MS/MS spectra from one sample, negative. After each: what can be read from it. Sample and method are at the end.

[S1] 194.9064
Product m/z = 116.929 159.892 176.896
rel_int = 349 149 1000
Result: Reads as inorganic or metal-containing ion. Estimated probability 0.80. Observed at 0.2 min.

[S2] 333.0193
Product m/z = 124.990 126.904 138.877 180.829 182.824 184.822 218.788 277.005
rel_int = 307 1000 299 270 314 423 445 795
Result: Ion formula probably C9H18BrO8-. This scan alone may not settle the call. Some main peaks are unassigned, so the spectrum may be mixed. Observed at 0.5 min.

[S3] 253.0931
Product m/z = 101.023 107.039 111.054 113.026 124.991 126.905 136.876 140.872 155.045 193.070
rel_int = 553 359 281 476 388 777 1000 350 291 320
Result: Ion formula C9H17O8-; adduct and structure open. Some main peaks are unassigned, so the spectrum may be mixed. Observed at 0.5 min.

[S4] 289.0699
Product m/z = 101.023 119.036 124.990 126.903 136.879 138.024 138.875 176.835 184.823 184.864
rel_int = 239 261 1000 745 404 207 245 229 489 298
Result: Ion formula C9H18ClO8-; adduct and structure open. This ion alone may not settle the call. Some main peaks are unassigned, so the spectrum may be mixed. Observed at 0.5 min.

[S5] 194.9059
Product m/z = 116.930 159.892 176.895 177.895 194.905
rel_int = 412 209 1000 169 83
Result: Reads as inorganic or metal-containing ion. Estimated probability 0.80. Observed at 0.1 min.

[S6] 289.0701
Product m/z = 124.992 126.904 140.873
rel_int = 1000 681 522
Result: Ion formula C9H18ClO8-; adduct and structure open. This ion alone may not settle the call. Some main peaks are unassigned, so the spectrum may be mixed. Observed at 0.4 min.

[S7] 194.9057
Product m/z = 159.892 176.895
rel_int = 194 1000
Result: Reads as inorganic or metal-containing ion. This scan alone may not settle the call. Estimated probability 0.78. Observed at 0.2 min.

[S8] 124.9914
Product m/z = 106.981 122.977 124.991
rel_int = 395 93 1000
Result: Neutral losses: H2O to 106.981. Likely formula C2H6O4S ([M-H]-, ion C2H5O4S-). Estimated probability 0.98. Observed at 0.4 min.
Possible structures for C2H6O4S [M-H]- (probability): Isethionic acid, O=S(=O)(O)CCO (50%) | 1-hydroxyethane-1-sulfonic acid, CC(O)S(=O)(=O)O (5%) | not listed (45%)

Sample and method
Species: Asparagopsis taxiformis
Mass spectrometer: Bruker timsTOF
Material: gametophyte thalli
Sampling year: 2021
Time: Fall
This injection: month: 10; site: Shikmona; sample source: sample
Dataset: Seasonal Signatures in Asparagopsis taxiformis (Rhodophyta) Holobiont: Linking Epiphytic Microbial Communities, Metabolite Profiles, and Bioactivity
